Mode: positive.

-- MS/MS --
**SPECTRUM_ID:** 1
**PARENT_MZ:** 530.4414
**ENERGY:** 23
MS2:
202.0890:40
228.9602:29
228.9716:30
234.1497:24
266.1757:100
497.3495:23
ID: Ion formula probably C30H60NO6+. This scan alone may not settle the call. Confidence 0.87. Retention 19.3 min.
Peak assignments: 234.1497 = C14H20NO2+; 266.1757 = C15H24NO3+

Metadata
Organism or sample type: Homo sapiens
Instrument: Thermo Orbitrap Exploris 240
Time: 24 hours post infection
Strain: HFF-hTERT fibroblasts
Material: cultured fibroblast cells
Treatment: mock infection
Sample: sample source: Primary human fibroblast cells (HFF); chromatography: Reversed phase; Phenomenex Kinetex C18 (100 x 2.1mm,2.6um)
Dataset: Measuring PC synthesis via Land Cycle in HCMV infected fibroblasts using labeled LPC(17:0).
